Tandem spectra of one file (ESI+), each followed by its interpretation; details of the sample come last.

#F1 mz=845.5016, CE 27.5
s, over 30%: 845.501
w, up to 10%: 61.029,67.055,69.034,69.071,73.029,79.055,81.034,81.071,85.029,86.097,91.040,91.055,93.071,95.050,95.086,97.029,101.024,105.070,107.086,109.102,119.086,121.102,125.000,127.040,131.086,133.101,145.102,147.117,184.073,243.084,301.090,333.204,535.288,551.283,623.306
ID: Fragments with one fitting formula: 147.117 C11H15+, 145.102 C11H13+, 133.101 C10H13+, 119.086 C9H11+, 109.102 C8H13+, 107.086 C8H11+, 105.070 C8H9+, 97.029 C5H5O2+, 95.086 C7H11+, 93.071 C7H9+, 91.055 C7H7+, 85.029 C4H5O2+. Possible markers: 91.055 (benzyl or tropylium).

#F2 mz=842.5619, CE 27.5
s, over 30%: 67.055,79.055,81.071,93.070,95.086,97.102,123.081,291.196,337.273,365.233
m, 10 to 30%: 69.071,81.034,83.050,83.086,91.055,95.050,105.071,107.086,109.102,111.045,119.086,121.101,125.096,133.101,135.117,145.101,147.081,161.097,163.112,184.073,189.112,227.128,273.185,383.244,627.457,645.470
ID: Fragments with one fitting formula: 163.112 C11H15O+, 145.101 C11H13+, 135.117 C10H15+, 133.101 C10H13+, 125.096 C8H13O+, 123.081 C8H11O+, 121.101 C9H13+, 119.086 C9H11+, 111.045 C6H7O2+, 109.102 C8H13+, 107.086 C8H11+, 105.071 C8H9+, 97.102 C7H13+, 95.086 C7H11+, 95.050 C6H7O+, 93.070 C7H9+.

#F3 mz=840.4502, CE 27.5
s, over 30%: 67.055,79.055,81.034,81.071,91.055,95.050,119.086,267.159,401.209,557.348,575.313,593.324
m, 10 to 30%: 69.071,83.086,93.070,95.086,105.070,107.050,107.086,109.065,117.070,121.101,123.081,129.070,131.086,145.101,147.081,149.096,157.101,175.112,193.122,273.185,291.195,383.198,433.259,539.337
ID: Fragments with one fitting formula: 157.101 C12H13+, 149.096 C10H13O+, 145.101 C11H13+, 131.086 C10H11+, 129.070 C10H9+, 123.081 C8H11O+, 121.101 C9H13+, 119.086 C9H11+, 117.070 C9H9+, 109.065 C7H9O+, 107.086 C8H11+, 107.050 C7H7O+, 105.070 C8H9+, 95.086 C7H11+, 95.050 C6H7O+, 93.070 C7H9+, 91.055 C7H7+. Possible markers: 91.055 (benzyl or tropylium).

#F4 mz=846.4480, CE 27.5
s, over 30%: 79.055 [C6H7+],91.055 [C7H7+],93.071 [C7H9+],281.175 [C16H25O4+],487.306 [C29H43O6+]
m, 10 to 30%: 67.055 [C5H7+],81.071 [C6H9+],95.050 [C6H7O+],95.086 [C7H11+],105.070 [C8H9+],119.086 [C9H11+],129.070 [C10H9+],147.117 [C11H15+],171.117 [C13H15+],207.138 [C13H19O2+]
w, up to 10%: 61.029,69.071 [C5H9+],81.034 [C5H5O+],83.050 [C5H7O+],83.086 [C6H11+],85.029,97.065,97.102,107.050 [C7H7O+],107.086 [C8H11+],109.065,109.102,117.070 [C9H9+],121.102,123.081,133.101 [C10H13+],143.086 [C11H11+],145.101 [C11H13+],161.133 [C12H17+],189.127 [C13H17O+],488.310
ID: C41H68NO17+; most likely C41H64O17 as [M+NH4]+. No structure assigned.

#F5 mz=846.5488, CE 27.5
s, over 30%: 86.097 [C5H12N+],184.074 [C5H15NO4P+]
m, 10 to 30%: 125.000 [C2H6O4P+]
w, up to 10%: 60.082 [C3H10N+],71.074,98.985 [H4O4P+],104.108,846.545 [C44H81NO12P+ (precursor)]
ID: A weak lead: PC 36:4;O4, C44H80NO12P, [M+H]+.

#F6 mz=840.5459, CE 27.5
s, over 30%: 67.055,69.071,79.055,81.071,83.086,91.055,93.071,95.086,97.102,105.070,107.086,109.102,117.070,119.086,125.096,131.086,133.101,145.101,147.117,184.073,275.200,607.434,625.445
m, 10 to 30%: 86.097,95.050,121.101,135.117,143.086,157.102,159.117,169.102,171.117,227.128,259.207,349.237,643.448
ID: Fragments with one fitting formula: 171.117 C13H15+, 169.102 C13H13+, 159.117 C12H15+, 157.102 C12H13+, 147.117 C11H15+, 145.101 C11H13+, 143.086 C11H11+, 135.117 C10H15+, 133.101 C10H13+, 131.086 C10H11+, 125.096 C8H13O+, 121.101 C9H13+, 119.086 C9H11+, 117.070 C9H9+, 109.102 C8H13+, 107.086 C8H11+, 105.070 C8H9+, 95.086 C7H11+, 95.050 C6H7O+, 91.055 C7H7+. Possible markers: 91.055 (benzyl or tropylium).

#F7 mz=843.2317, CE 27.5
s, over 30%: 555.148 [C26H28NaO12+],843.231 [C38H44NaO20+ (precursor)]
w, up to 10%: 69.088,90.064,91.055,109.029,117.035,119.050 [C8H7O+],137.060,145.029 [C9H5O2+],147.044 [C9H7O2+],151.075,177.055 [C10H9O3+],192.849,329.082,335.671,343.079 [C16H16NaO7+],379.100 [C16H20NaO9+],406.751,537.138 [C26H26NaO11+],553.868,556.151,599.513,719.425,747.641,783.203
ID: Tentatively Smiglaside C (Not validated), COc1cc(C=CC(=O)OCC2OC(CO)(OC3OC(COC(C)=O)C(OC(C)=O)C(O)C3OC(C)=O)C(OC(=O)C=Cc3ccc(O)c(OC)c3)C2O)ccc1O or a related isomer (C38H44O20, [M+Na]+).
Possible structures for C38H44O20 [M+Na]+ (probability): 52% Smiglaside C (Not validated), COc1cc(C=CC(=O)OCC2OC(CO)(OC3OC(COC(C)=O)C(OC(C)=O)C(O)C3OC(C)=O)C(OC(=O)C=Cc3ccc(O)c(OC)c3)C2O)ccc1O; 48% other

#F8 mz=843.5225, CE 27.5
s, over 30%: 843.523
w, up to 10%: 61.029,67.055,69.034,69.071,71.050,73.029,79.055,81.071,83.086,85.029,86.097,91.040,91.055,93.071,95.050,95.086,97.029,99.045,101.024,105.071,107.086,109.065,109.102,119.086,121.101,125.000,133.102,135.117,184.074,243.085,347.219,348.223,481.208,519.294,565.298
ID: Fragments with one fitting formula: 135.117 C10H15+, 133.102 C10H13+, 121.101 C9H13+, 119.086 C9H11+, 109.102 C8H13+, 107.086 C8H11+, 99.045 C5H7O2+, 97.029 C5H5O2+, 86.097 C5H12N+.

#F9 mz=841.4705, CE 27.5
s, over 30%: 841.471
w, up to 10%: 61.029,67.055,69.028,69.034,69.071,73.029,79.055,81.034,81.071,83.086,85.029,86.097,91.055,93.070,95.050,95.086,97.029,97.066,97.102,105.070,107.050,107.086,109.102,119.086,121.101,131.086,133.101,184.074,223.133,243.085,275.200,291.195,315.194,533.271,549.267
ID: Fragments with one fitting formula: 133.101 C10H13+, 131.086 C10H11+, 121.101 C9H13+, 119.086 C9H11+, 109.102 C8H13+, 107.086 C8H11+, 107.050 C7H7O+, 105.070 C8H9+, 97.029 C5H5O2+, 95.086 C7H11+, 93.070 C7H9+, 91.055 C7H7+, 86.097 C5H12N+. Possible markers: 91.055 (benzyl or tropylium).

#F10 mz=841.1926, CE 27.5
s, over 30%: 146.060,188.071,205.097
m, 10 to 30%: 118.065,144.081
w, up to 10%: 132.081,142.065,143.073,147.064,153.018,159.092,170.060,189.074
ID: Fragments with one fitting formula: 159.092 C10H11N2+, 144.081 C10H10N+, 132.081 C9H10N+, 118.065 C8H8N+.

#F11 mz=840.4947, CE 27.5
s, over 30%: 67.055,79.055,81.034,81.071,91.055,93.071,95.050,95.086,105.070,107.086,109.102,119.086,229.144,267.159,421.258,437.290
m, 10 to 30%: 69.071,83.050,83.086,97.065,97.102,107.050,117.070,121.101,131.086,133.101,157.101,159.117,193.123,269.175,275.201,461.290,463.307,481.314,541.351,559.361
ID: Fragments with one fitting formula: 159.117 C12H15+, 157.101 C12H13+, 133.101 C10H13+, 131.086 C10H11+, 121.101 C9H13+, 119.086 C9H11+, 117.070 C9H9+, 109.102 C8H13+, 107.086 C8H11+, 107.050 C7H7O+, 105.070 C8H9+, 97.102 C7H13+, 97.065 C6H9O+, 95.086 C7H11+, 95.050 C6H7O+, 93.071 C7H9+, 83.050 C5H7O+.

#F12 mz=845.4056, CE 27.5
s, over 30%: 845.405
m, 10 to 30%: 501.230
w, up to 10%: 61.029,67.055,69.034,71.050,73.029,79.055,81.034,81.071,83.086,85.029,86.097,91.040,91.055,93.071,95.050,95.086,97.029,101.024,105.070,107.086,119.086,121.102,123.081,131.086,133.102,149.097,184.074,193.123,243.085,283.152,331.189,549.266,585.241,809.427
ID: Fragments with one fitting formula: 149.097 C10H13O+, 133.102 C10H13+, 131.086 C10H11+, 123.081 C8H11O+, 121.102 C9H13+, 119.086 C9H11+, 107.086 C8H11+, 105.070 C8H9+, 101.024 C4H5O3+, 97.029 C5H5O2+, 95.086 C7H11+, 95.050 C6H7O+, 93.071 C7H9+, 91.055 C7H7+, 91.040 C3H7O3+, 85.029 C4H5O2+, 73.029 C3H5O2+. Possible markers: 91.055 (benzyl or tropylium).

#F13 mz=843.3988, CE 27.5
s, over 30%: 843.399 [C39H64NaO18+ (precursor)]
w, up to 10%: 61.029 [C2H5O2+],67.055 [C5H7+],69.034 [C4H5O+],69.071 [C5H9+],71.050 [C4H7O+],73.029 [C3H5O2+],79.055 [C6H7+],81.034 [C5H5O+],81.071 [C6H9+],83.050 [C5H7O+],83.086 [C6H11+],85.029 [C4H5O2+],91.040 [C3H7O3+],91.055 [C7H7+],93.071 [C7H9+],95.050 [C6H7O+],95.086 [C7H11+],97.029 [C5H5O2+],101.024 [C4H5O3+],105.071 [C8H9+],107.086 [C8H11+],117.071 [C9H9+],121.065 [C8H9O+],121.102 [C9H13+],127.039 [C6H7O3+],133.101 [C10H13+],149.133 [C11H17+],243.084 [C9H16NaO6+],347.095 [C12H20NaO10+],405.138 [C15H26NaO11+],453.209 [C21H34NaO9+],469.205 [C21H34NaO10+],615.261,631.257 [C27H44NaO15+],681.345 [C33H54NaO13+]
ID: C39H64NaO18+; most likely C39H64O18 as [M+Na]+. No structure assigned.

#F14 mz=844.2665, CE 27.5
s, over 30%: 153.018 [C7H5O4+],163.075 [C10H11O2+]
m, 10 to 30%: 131.049 [C9H7O+],373.128 [C20H21O7+]
w, up to 10%: 79.019,103.055 [C8H7+],125.024,137.060 [C8H9O2+],143.034 [C6H7O4+],143.086,154.022,171.081 [C12H11O+],175.076 [C11H11O2+],177.091 [C11H13O2+],203.107,483.165
ID: Ion formula probably C40H46NO19+.

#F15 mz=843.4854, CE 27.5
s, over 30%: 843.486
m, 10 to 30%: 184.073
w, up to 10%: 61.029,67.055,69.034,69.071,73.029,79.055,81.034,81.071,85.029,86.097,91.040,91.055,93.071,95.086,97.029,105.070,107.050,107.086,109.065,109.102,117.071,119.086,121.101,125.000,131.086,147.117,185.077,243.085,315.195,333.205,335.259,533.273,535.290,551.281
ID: Fragments with one fitting formula: 147.117 C11H15+, 131.086 C10H11+, 121.101 C9H13+, 119.086 C9H11+, 109.102 C8H13+, 109.065 C7H9O+, 107.086 C8H11+, 107.050 C7H7O+, 105.070 C8H9+, 97.029 C5H5O2+.

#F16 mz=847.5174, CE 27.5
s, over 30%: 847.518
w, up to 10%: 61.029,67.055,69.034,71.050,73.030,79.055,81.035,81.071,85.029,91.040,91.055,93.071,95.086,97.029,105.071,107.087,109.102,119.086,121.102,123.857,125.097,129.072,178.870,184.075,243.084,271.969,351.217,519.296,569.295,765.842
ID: Fragments with one fitting formula: 125.097 C8H13O+, 119.086 C9H11+, 109.102 C8H13+, 91.040 C3H7O3+.

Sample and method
Species named by the depositors: Persicaria chinensis
Instrument: Q Exactive
Title: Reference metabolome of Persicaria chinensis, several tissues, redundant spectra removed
